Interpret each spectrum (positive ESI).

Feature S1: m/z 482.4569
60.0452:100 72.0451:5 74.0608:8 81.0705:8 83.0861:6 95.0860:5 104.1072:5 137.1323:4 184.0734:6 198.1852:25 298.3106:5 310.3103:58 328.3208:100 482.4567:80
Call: Likely the lipid Cer 30:0;O3 (C30H61NO4, [M+H-H2O]+). (p = 0.71). Elutes at 502 s.
Fragment ions: 60.0452 C2H6NO+; 72.0451 C3H6NO+; 74.0608 C3H8NO+; 81.0705 C6H9+; 83.0861 C6H11+; 95.0860 C7H11+; 104.1072 C5H14NO+; 198.1852 C12H24NO+; 298.3106 C19H40NO+ (loss of C11H20O2); 310.3103 C20H40NO+ (loss of C10H20O2); 328.3208 C20H42NO2+ (loss of C10H18O); 482.4567 C30H60NO3+ (precursor)

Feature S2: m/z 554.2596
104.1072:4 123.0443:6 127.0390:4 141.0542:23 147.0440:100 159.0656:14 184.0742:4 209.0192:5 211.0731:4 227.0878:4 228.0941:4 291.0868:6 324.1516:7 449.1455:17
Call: Likely formula C27H36O11 ([M+NH4]+, ion C27H40NO11+). (p = 0.77). Elutes at 383 s.
Fragment ions: 123.0443 C7H7O2+; 127.0390 C6H7O3+; 141.0542 C7H9O3+; 147.0440 C9H7O2+; 159.0656 C7H11O4+; 291.0868 C15H15O6+

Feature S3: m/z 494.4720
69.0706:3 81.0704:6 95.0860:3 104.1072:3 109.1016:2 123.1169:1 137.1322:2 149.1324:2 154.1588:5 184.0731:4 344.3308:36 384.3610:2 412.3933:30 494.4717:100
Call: Best ion formula, uncertain: C35H60N+. (p = 0.81). Elutes at 480 s.
Fragment ions: 69.0706 C5H9+; 81.0704 C6H9+; 95.0860 C7H11+; 109.1016 C8H13+; 137.1322 C10H17+; 149.1324 C11H17+; 154.1588 C10H20N+; 344.3308 C24H42N+ (loss of C11H18); 412.3933 C29H50N+ (loss of C6H10); 494.4717 C35H60N+ (precursor)

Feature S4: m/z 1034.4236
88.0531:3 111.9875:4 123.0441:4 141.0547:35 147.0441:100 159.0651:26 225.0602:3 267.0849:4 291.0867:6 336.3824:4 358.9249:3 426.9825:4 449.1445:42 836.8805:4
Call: Fragments with one fitting formula: 159.0651 C7H11O4+, 141.0547 C7H9O3+. Elutes at 384 s.

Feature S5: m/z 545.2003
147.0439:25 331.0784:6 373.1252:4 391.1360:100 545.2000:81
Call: Best ion formula, uncertain: C26H34NaO11+. (p = 0.80). Elutes at 403 s.
Fragment ions: 147.0439 C9H7O2+; 331.0784 C15H16NaO7+; 373.1252 C18H22NaO7+ (loss of C8H12O4); 391.1360 C18H24NaO8+ (loss of C8H10O3); 545.2000 C26H34NaO11+ (precursor)

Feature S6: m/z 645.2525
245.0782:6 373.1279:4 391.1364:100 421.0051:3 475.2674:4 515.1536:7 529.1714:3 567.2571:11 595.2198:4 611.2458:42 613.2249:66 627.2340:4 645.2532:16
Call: Likely formula C31H42O13 ([M+Na]+, ion C31H42NaO13+). (p = 0.85). Elutes at 405 s.
Fragment ions: 245.0782 C12H14NaO4+; 391.1364 C18H24NaO8+; 515.1536 C24H28NaO11+ (loss of C7H14O2); 567.2571 C30H40NaO9+ (loss of CH2O4); 613.2249 C30H38NaO12+ (loss of CH4O); 645.2532 C31H42NaO13+ (precursor)

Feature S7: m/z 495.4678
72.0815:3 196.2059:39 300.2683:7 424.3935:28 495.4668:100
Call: Best ion formula, uncertain: C34H59N2+. (p = 0.68). Elutes at 438 s.
Fragment ions: 72.0815 C4H10N+; 196.2059 C13H26N+; 300.2683 C21H34N+ (loss of C13H25N); 424.3935 C30H50N+ (loss of C4H9N); 495.4668 C34H59N2+ (precursor)

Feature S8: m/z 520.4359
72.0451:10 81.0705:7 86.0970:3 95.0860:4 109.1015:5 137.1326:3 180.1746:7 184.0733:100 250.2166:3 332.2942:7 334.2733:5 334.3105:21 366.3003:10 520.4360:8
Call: Fragments with one fitting formula: 109.1015 C8H13+, 81.0705 C6H9+. Elutes at 476 s.

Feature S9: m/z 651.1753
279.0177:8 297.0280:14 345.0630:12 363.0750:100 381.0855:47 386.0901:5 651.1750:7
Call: Unknown. Elutes at 388 s.

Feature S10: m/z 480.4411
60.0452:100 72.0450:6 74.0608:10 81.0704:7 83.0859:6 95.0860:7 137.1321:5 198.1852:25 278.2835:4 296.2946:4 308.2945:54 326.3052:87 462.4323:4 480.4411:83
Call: Best ion formula, uncertain: C30H58NO3+. (p = 0.82). Elutes at 479 s.
Fragment ions: 60.0452 C2H6NO+; 72.0450 C3H6NO+; 74.0608 C3H8NO+; 81.0704 C6H9+; 83.0859 C6H11+; 95.0860 C7H11+; 137.1321 C10H17+; 198.1852 C12H24NO+; 308.2945 C20H38NO+ (loss of C10H20O2); 326.3052 C20H40NO2+ (loss of C10H18O); 462.4323 C30H56NO2+ (loss of H2O); 480.4411 C30H58NO3+ (precursor)

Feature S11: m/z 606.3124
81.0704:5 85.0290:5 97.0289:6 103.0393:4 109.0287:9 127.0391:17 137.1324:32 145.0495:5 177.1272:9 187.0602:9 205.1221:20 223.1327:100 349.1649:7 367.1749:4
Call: Best ion formula, uncertain: C28H48NO13+. (p = 0.77). Elutes at 436 s.
Fragment ions: 81.0704 C6H9+; 85.0290 C4H5O2+; 97.0289 C5H5O2+; 103.0393 C4H7O3+; 109.0287 C6H5O2+; 127.0391 C6H7O3+; 137.1324 C10H17+; 145.0495 C6H9O4+; 177.1272 C12H17O+; 187.0602 C8H11O5+; 205.1221 C13H17O2+; 223.1327 C13H19O3+; 367.1749 C19H27O7+

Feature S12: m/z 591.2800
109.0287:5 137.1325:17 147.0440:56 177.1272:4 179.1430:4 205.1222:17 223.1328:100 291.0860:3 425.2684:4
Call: Best ion formula, uncertain: C31H43O11+. (p = 0.77). Elutes at 455 s.
Fragment ions: 109.0287 C6H5O2+; 137.1325 C10H17+; 147.0440 C9H7O2+; 205.1222 C13H17O2+; 223.1328 C13H19O3+; 425.2684 C27H37O4+ (loss of C4H6O7)

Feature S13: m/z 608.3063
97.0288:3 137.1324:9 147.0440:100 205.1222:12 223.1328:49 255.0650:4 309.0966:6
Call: Best ion formula, uncertain: C31H46NO11+. (p = 0.79). Elutes at 457 s.
Fragment ions: 137.1324 C10H17+; 147.0440 C9H7O2+; 205.1222 C13H17O2+; 223.1328 C13H19O3+; 309.0966 C15H17O7+

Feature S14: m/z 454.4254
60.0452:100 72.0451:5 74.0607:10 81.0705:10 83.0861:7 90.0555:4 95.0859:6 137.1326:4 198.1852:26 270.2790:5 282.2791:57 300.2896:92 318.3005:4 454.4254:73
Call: Likely the lipid Cer 28:0;O3 (C28H57NO4, [M+H-H2O]+). (p = 0.77). Elutes at 474 s.
Fragment ions: 60.0452 C2H6NO+; 72.0451 C3H6NO+; 74.0607 C3H8NO+; 81.0705 C6H9+; 83.0861 C6H11+; 95.0859 C7H11+; 198.1852 C12H24NO+; 270.2790 C17H36NO+ (loss of C11H20O2); 282.2791 C18H36NO+ (loss of C10H20O2); 300.2896 C18H38NO2+ (loss of C10H18O); 454.4254 C28H56NO3+ (precursor)

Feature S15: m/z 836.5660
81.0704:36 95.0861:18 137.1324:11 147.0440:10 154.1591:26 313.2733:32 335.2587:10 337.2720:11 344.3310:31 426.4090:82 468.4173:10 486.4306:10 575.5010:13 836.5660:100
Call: Fragments with one fitting formula: 154.1591 C10H20N+, 137.1324 C10H17+, 95.0861 C7H11+, 81.0704 C6H9+. Elutes at 459 s.

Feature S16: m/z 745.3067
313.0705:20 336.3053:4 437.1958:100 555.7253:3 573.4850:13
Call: Best ion formula, uncertain: C38H49O15+. This ion alone may not settle the call. (p = 0.76). Elutes at 427 s.
Fragment ions: 313.0705 C17H13O6+; 437.1958 C26H29O6+

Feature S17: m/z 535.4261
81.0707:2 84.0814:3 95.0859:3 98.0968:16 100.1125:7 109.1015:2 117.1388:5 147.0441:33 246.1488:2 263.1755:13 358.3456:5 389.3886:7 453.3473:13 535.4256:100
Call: Tentative formulas, best first: C35H55N2O2+, score 0.57. Top candidate: [M+H]+ of C35H54N2O2. Assuming C35H55N2O2+: main product ions: 453.3473 C29H45N2O2+, 389.3886 C26H49N2+, 263.1755 C15H23N2O2+, 246.1488 C15H20NO2+, 147.0441 C9H7O2+, 117.1388 C6H17N2+, 109.1015 C8H13+, 100.1125 C6H14N+, 98.0968 C6H12N+, 95.0859 C7H11+, 84.0814 C5H10N+, 81.0707 C6H9+. Elutes at 447 s.

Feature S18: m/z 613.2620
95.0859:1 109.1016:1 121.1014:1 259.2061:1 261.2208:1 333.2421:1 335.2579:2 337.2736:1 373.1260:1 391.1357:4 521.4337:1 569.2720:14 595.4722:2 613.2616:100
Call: Best ion formula, uncertain: C31H42NaO11+. (p = 0.83). Elutes at 450 s.
Fragment ions: 95.0859 C7H11+; 109.1016 C8H13+; 121.1014 C9H13+; 259.2061 C18H27O+; 261.2208 C18H29O+; 333.2421 C21H33O3+; 335.2579 C21H35O3+; 337.2736 C21H37O3+; 373.1260 C18H22NaO7+; 391.1357 C18H24NaO8+; 569.2720 C30H42NaO9+ (loss of CO2); 613.2616 C31H42NaO11+ (precursor)

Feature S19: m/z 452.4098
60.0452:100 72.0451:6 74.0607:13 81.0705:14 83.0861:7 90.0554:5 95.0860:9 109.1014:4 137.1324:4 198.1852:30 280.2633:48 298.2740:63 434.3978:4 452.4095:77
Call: A weak lead: Cer 28:2;O2, C28H53NO3, [M+H]+. (p = 0.52). Elutes at 467 s.
Fragment ions: 60.0452 C2H6NO+; 72.0451 C3H6NO+; 74.0607 C3H8NO+; 81.0705 C6H9+; 83.0861 C6H11+; 90.0554 C3H8NO2+; 95.0860 C7H11+; 109.1014 C8H13+; 137.1324 C10H17+; 198.1852 C12H24NO+; 280.2633 C18H34NO+ (loss of C10H20O2); 298.2740 C18H36NO2+ (loss of C10H18O); 452.4095 C28H54NO3+ (precursor)

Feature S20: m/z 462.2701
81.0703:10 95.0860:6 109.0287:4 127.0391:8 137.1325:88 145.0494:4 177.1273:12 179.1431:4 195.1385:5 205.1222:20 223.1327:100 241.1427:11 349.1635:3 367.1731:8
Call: Best ion formula, uncertain: C22H40NO9+. (p = 0.59). Elutes at 431 s.
Fragment ions: 81.0703 C6H9+; 95.0860 C7H11+; 127.0391 C6H7O3+; 137.1325 C10H17+; 177.1273 C12H17O+; 179.1431 C12H19O+; 195.1385 C12H19O2+; 205.1222 C13H17O2+; 223.1327 C13H19O3+; 241.1427 C13H21O4+

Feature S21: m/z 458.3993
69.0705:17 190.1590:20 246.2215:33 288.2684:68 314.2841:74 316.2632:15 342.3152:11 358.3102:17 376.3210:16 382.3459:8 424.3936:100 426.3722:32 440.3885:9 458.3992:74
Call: Likely formula C30H51NO2 ([M+H]+, ion C30H52NO2+). (p = 0.84). Elutes at 448 s.
Fragment ions: 69.0705 C5H9+; 190.1590 C13H20N+; 246.2215 C17H28N+; 288.2684 C20H34N+ (loss of C10H18O2); 314.2841 C22H36N+ (loss of C8H16O2); 316.2632 C21H34NO+ (loss of C9H18O); 342.3152 C24H40N+ (loss of C6H12O2); 358.3102 C24H40NO+ (loss of C6H12O); 376.3210 C24H42NO2+ (loss of C6H10); 382.3459 C27H44N+ (loss of C3H8O2); 426.3722 C29H48NO+ (loss of CH4O); 440.3885 C30H50NO+ (loss of H2O); 458.3992 C30H52NO2+ (precursor)

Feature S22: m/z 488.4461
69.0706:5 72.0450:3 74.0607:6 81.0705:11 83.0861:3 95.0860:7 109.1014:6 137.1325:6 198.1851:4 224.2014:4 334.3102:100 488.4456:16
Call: Likely formula C32H57NO2 ([M+H]+, ion C32H58NO2+). (p = 0.72). Elutes at 494 s.
Fragment ions: 69.0706 C5H9+; 74.0607 C3H8NO+; 81.0705 C6H9+; 95.0860 C7H11+; 109.1014 C8H13+; 137.1325 C10H17+; 334.3102 C22H40NO+ (loss of C10H18O); 488.4456 C32H58NO2+ (precursor)

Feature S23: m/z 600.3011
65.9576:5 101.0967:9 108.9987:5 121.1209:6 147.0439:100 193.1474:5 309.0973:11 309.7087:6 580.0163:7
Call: Best ion formula, uncertain: C29H46NO12+. (p = 0.51). Elutes at 420 s.
Fragment ions: 101.0967 C6H13O+; 147.0439 C9H7O2+; 309.0973 C15H17O7+

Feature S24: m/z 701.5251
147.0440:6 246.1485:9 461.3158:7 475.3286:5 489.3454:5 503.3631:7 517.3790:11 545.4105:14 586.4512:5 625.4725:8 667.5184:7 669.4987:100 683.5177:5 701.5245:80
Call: Mass differences fit CH4O to 669.4987. Tentative formulas, best first: C45H69N2O4+, score 0.78. Top candidate: [M+H]+ of C45H68N2O4. Assuming C45H69N2O4+: peaks explained: 669.4987 C44H65N2O3+, 625.4725 C42H61N2O2+, 545.4105 C36H53N2O2+, 517.3790 C34H49N2O2+, 503.3631 C33H47N2O2+, 461.3158 C30H41N2O2+, 246.1485 C15H20NO2+, 147.0440 C9H7O2+. Elutes at 448 s.

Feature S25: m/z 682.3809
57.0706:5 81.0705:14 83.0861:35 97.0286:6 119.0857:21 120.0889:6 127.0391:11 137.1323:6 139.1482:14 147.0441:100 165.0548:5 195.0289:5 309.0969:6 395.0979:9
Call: Tentative formulas, best first: C35H56NO12+, score 0.52. Top candidate: [M+NH4]+ of C35H52O12. Assuming C35H56NO12+: peaks explained: 395.0979 C18H19O10+, 309.0969 C15H17O7+, 195.0289 C9H7O5+, 165.0548 C9H9O3+, 147.0441 C9H7O2+, 139.1482 C10H19+, 137.1323 C10H17+, 127.0391 C6H7O3+, 119.0857 C9H11+, 97.0286 C5H5O2+, 83.0861 C6H11+, 81.0705 C6H9+, 57.0706 C4H9+. Elutes at 480 s.

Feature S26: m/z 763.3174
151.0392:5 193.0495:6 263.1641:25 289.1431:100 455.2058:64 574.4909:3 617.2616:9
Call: Likely formula C38H50O16 ([M+H]+, ion C38H51O16+). (p = 0.75). Elutes at 425 s.
Fragment ions: 151.0392 C8H7O3+; 193.0495 C10H9O4+; 263.1641 C16H23O3+; 289.1431 C17H21O4+; 455.2058 C26H31O7+; 617.2616 C32H41O12+ (loss of C6H10O4)

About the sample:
Organism or sample type: Citrus hystrix
Acquired on: Orbitrap Fusion
Study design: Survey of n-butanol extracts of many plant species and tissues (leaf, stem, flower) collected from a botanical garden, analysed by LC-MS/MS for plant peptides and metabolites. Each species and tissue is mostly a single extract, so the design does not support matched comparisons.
Material: leaf
Setting: botanical garden, adult live plants
Project: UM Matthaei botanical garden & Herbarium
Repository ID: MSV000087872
